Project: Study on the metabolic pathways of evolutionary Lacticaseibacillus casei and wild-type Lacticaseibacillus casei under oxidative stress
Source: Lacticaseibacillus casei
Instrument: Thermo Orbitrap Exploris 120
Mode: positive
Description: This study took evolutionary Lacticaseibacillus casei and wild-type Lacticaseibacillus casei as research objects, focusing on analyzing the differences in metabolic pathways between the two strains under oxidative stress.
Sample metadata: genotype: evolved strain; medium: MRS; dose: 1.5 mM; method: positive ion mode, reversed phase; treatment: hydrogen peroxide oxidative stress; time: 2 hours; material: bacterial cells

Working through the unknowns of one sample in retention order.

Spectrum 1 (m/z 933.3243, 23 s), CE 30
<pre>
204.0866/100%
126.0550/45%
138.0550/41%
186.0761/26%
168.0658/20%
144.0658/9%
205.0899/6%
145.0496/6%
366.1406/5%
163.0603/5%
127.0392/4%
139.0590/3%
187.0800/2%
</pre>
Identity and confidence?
Low-mass fragments fit 168.0658 C8H10NO3+, 145.0496 C6H9O4+, 144.0658 C6H10NO3+, 138.0550 C7H8NO2+, 126.0550 C6H8NO2+. The spectrum may be mixed.

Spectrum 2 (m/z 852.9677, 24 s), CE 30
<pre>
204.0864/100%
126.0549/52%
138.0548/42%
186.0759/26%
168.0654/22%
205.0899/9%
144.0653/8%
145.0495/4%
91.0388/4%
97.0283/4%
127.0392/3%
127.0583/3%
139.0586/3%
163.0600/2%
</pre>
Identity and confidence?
Low-mass fragments fit 168.0654 C8H10NO3+, 144.0653 C6H10NO3+, 138.0548 C7H8NO2+, 126.0549 C6H8NO2+. The spectrum may be mixed.

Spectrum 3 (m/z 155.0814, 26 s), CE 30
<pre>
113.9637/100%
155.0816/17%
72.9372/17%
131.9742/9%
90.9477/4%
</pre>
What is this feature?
Best ion formula, uncertain: C7H11N2O2+. The call may need more than this one scan. Some main peaks are unassigned, so the spectrum may be mixed. The spectrum may be mixed.

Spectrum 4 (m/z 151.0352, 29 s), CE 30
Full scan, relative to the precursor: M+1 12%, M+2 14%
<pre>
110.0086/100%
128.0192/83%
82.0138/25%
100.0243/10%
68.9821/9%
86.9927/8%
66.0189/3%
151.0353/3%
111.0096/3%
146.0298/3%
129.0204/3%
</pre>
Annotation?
Probably not a sample metabolite as such: magnesium adduct ion, MgC5H7N2O2+. Confidence 0.56.

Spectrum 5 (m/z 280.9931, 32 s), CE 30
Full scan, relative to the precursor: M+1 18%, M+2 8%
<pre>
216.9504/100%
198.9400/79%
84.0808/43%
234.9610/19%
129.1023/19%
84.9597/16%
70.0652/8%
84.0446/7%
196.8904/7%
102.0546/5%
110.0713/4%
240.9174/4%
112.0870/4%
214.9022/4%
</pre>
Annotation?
Low-mass fragments fit 70.0652 C4H8N+.

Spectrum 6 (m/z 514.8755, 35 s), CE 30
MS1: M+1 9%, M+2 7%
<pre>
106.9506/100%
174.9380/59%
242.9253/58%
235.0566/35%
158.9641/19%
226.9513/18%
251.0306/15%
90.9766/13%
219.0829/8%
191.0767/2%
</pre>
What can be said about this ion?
Reads as inorganic or metal-containing ion. Confidence 0.80.

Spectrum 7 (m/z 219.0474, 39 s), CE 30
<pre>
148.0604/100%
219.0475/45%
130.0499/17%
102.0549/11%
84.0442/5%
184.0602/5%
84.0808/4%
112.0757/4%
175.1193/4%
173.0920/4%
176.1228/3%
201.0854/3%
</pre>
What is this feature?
Not annotated. The spectrum may be mixed.

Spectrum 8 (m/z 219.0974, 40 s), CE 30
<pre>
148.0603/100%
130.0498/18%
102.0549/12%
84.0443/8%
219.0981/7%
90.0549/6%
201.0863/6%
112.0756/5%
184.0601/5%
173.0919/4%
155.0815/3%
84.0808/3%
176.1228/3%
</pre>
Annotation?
Likely Alanine glutamate, CC(N)C(=O)NC(CCC(=O)O)C(=O)O or a close isomer (C8H14N2O5, [M+H]+). Likely class: Carboxylic acids and derivatives. Confidence 0.80. The spectrum may be mixed.
Peak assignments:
84.0443: C4H6NO+
90.0549: C3H8NO2+
102.0549: C4H8NO2+
112.0756: C6H10NO+
130.0498: C5H8NO3+ (C3H7NO2 lost)
148.0603: C5H10NO4+ (C3H5NO lost)
173.0919: C7H13N2O3+ (CH2O2 lost)
184.0601: C8H10NO4+ (H2O + NH3 lost)
201.0863: C8H13N2O4+ (H2O lost)
219.0981: precursor
Chance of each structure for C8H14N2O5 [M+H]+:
Alanine glutamate, CC(N)C(=O)NC(CCC(=O)O)C(=O)O: 0.80
none of these: 0.20
